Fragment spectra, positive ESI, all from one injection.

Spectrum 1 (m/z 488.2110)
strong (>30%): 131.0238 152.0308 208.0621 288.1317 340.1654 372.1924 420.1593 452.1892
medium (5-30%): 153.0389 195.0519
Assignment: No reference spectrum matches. Formula: undetermined. Precursor loses 2 H2O to 452.1892. Observed at 0.4 min.

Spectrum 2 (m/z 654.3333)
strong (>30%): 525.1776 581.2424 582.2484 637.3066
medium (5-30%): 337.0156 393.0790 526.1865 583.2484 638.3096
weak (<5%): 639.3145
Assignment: Ion formula probably C33H54NO8P2+. The call may need more than this one scan. Confidence 0.66. Observed at 4.9 min.
Structure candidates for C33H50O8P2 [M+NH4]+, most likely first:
0.34 CC(C)(C)c1ccc(OP2(=O)OCC3(CO2)COP(=O)(Oc2ccc(C(C)(C)C)cc2C(C)(C)C)OC3)c(C(C)(C)C)c1
0.66 not listed
Annotated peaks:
637.3066 C33H51O8P2+
581.2424 C29H43O8P2+

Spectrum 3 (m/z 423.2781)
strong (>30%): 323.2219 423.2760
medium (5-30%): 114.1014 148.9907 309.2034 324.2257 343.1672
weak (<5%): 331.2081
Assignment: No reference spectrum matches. Formula candidates: C21H43O6S+ (44% of fragment height). Observed at 1.9 min.

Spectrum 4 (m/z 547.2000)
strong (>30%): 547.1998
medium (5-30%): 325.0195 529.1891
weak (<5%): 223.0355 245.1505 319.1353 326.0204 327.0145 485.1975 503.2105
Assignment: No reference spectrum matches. Formula: undetermined. Precursor loses H2O to 529.1891, CO2 to 503.2105. Observed at 1.3 min.

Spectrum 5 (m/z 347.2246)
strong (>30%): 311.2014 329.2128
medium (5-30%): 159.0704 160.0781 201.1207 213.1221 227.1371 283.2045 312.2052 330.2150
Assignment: Ion formula probably C21H31O4+. Observed at 0.9 min.

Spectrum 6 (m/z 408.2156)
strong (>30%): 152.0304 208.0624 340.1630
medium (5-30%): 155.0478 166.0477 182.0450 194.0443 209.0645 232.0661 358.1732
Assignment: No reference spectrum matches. Formula: undetermined. Observed at 0.8 min.

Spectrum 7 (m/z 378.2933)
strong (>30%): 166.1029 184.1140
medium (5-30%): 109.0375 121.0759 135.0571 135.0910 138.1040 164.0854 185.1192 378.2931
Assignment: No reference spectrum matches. Formula: undetermined. Low-mass fragments fit 121.0759 C7H9N2+. Observed at 4.2 min.

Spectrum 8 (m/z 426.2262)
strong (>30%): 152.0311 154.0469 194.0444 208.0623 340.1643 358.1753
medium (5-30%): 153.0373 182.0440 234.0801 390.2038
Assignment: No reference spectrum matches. Formula: undetermined. Precursor loses 2 H2O to 390.2038. Observed at 0.4 min.

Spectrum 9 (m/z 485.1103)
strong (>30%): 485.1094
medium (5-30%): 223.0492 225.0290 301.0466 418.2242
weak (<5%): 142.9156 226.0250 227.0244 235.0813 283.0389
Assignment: Reads as siloxane background ion. This scan alone may not settle the call. Confidence 0.85. Observed at 4.2 min.

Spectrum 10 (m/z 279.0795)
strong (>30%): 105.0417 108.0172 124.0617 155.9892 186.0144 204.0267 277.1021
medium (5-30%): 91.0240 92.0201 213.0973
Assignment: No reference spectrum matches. Formula: undetermined. Observed at 0.3 min.

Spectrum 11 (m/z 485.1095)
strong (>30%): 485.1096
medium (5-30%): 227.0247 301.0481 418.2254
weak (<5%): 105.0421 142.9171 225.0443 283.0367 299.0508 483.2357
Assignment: Reads as siloxane background ion. This scan alone may not settle the call. Confidence 0.89. Observed at 4.3 min.

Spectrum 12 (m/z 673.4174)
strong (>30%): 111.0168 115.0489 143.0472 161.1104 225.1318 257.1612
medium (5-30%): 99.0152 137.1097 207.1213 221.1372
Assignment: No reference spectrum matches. Formula: undetermined. Observed at 4.2 min.

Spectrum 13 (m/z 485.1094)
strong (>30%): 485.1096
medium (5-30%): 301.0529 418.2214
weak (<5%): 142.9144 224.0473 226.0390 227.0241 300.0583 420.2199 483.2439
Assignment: Reads as siloxane background ion. This scan alone may not settle the call. Confidence 0.92. Observed at 4.2 min.

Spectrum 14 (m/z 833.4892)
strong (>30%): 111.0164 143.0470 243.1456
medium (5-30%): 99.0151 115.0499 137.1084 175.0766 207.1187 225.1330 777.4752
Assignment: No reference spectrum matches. Formula: undetermined. Low-mass fragments fit 115.0499 C4H7N2O2+. Observed at 4.3 min.

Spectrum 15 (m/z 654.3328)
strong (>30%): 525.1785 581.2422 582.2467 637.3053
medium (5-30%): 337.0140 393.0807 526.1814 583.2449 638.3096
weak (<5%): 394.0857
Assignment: Ion formula probably C33H54NO8P2+. The call may need more than this one scan. Confidence 0.66. Observed at 4.9 min.
Structure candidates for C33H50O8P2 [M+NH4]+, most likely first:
0.34 CC(C)(C)c1ccc(OP2(=O)OCC3(CO2)COP(=O)(Oc2ccc(C(C)(C)C)cc2C(C)(C)C)OC3)c(C(C)(C)C)c1
0.66 not listed
Annotated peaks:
637.3053 C33H51O8P2+
581.2422 C29H43O8P2+
525.1785 C25H35O8P2+

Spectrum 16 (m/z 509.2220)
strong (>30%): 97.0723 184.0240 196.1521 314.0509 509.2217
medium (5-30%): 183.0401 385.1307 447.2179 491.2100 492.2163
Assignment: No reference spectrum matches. Formula: undetermined. Precursor loses H2O to 491.2100. Observed at 2.7 min.

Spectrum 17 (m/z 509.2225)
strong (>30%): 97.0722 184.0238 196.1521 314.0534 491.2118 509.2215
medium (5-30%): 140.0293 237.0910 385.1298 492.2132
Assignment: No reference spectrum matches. Formula: undetermined. Precursor loses H2O to 491.2118. Observed at 2.8 min.

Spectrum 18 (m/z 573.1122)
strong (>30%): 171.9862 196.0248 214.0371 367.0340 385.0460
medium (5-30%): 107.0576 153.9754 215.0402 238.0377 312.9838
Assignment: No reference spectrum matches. Formula candidates: C25H25N4O8S2+ (100% of fragment height). Observed at 0.7 min.

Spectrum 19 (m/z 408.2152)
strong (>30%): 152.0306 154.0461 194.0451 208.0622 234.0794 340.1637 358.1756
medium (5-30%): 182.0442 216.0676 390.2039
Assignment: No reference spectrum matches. Formula: undetermined. Precursor loses H2O to 390.2039. Observed at 0.7 min.

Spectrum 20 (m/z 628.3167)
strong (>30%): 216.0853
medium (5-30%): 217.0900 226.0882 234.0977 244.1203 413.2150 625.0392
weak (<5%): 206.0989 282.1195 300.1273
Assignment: Ion formula probably C32H46N5O6S+. This ion alone may not settle the call. Confidence 0.59. Observed at 2.1 min.
Annotated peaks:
413.2150 C25H33O3S+
282.1195 C11H16N5O4+
244.1203 C14H16N2O2+•
216.0853 C7H12N4O4+•
206.0989 C12H16NS+

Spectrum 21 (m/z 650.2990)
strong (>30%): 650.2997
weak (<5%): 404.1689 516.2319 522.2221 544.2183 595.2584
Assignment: Ion formula probably C32H45N5NaO6S+. This scan alone may not settle the call. Confidence 0.74. Observed at 2.2 min.
Structure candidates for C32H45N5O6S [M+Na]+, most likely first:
0.25 Ulongamide A, CCCC1NC(=O)c2csc(n2)C(C)NC(=O)C(C(C)C)N(C)C(=O)C(Cc2ccccc2)N(C)C(=O)C(C)OC(=O)C1C
0.05 guineamide B, CC1NC(=O)C(Cc2ccccc2)N(C)C(=O)C(C(C)C)N(C)C(=O)C(C(C)C)OC(=O)C(C)C(C)NC(=O)c2csc1n2
0.70 not listed
Annotated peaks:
650.2997 C32H45N5NaO6S+ (precursor)
516.2319 C30H34N3O3S+

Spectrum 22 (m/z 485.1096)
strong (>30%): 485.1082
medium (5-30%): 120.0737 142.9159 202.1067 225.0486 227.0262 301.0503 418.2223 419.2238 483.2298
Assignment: Reads as siloxane background ion. This scan alone may not settle the call. Confidence 0.86. Observed at 4.3 min.

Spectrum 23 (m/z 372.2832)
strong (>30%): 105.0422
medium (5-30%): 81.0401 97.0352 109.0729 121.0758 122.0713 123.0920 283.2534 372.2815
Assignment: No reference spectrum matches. Formula: undetermined. Low-mass fragments fit 123.0920 C7H11N2+, 122.0713 C6H8N3+, 121.0758 C7H9N2+. Observed at 3.3 min.

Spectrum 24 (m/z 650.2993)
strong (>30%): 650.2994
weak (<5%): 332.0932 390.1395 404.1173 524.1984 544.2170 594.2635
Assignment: Ion formula probably C32H45N5NaO6S+. This scan alone may not settle the call. Confidence 0.74. Observed at 2.1 min.
Structure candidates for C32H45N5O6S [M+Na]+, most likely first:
0.25 Ulongamide A, CCCC1NC(=O)c2csc(n2)C(C)NC(=O)C(C(C)C)N(C)C(=O)C(Cc2ccccc2)N(C)C(=O)C(C)OC(=O)C1C
0.05 guineamide B, CC1NC(=O)C(Cc2ccccc2)N(C)C(=O)C(C(C)C)N(C)C(=O)C(C(C)C)OC(=O)C(C)C(C)NC(=O)c2csc1n2
0.70 not listed
Annotated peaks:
650.2994 C32H45N5NaO6S+ (precursor)
594.2635 C32H40N3O6S+
404.1173 C20H22NO6S+

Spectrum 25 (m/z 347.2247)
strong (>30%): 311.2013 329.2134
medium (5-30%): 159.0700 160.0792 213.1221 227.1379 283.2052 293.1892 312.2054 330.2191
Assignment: Ion formula probably C21H31O4+. Observed at 1.0 min.

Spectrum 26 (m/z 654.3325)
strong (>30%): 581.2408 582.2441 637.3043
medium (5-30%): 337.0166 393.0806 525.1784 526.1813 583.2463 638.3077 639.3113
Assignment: Ion formula probably C33H54NO8P2+. The call may need more than this one scan. Confidence 0.66. Observed at 4.8 min.
Structure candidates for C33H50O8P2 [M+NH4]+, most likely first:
0.34 CC(C)(C)c1ccc(OP2(=O)OCC3(CO2)COP(=O)(Oc2ccc(C(C)(C)C)cc2C(C)(C)C)OC3)c(C(C)(C)C)c1
0.66 not listed
Annotated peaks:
637.3043 C33H51O8P2+
581.2408 C29H43O8P2+
525.1784 C25H35O8P2+
337.0166 C18H11O3P2+

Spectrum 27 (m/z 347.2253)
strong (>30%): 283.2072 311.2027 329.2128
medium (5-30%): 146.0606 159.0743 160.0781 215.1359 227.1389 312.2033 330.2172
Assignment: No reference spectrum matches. Formula: undetermined. Precursor loses 2 H2O to 311.2027. Observed at 1.0 min.

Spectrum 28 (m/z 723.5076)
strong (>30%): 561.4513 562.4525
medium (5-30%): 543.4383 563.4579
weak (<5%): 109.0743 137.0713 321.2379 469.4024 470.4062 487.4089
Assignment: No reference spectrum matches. Formula candidates: C40H72N2O7P+ (95% of fragment height). Observed at 3.8 min.

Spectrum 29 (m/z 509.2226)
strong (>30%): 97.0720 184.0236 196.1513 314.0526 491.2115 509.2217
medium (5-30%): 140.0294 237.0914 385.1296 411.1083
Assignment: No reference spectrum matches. Formula: undetermined. Precursor loses H2O to 491.2115. Observed at 2.8 min.

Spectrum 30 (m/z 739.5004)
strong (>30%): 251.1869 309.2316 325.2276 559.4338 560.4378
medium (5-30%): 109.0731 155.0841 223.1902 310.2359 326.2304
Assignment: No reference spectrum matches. Formula: undetermined. Precursor loses C6H12O6 to 559.4338. Observed at 4.0 min.

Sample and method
Source: Lyngbya sp.
Mass spectrometer: impact HD
Shrimp association: shrimp
Latitude and longitude as deposited: 10.41 S, 150.63 E
Extract: dichloromethane-methanol (2:1)
Material: cyanobacterial biomass
Setting: Papua New Guinea
Project: Moorena bouillonii extracts
Tags: Cyanobacterium, Moorena bouillonii
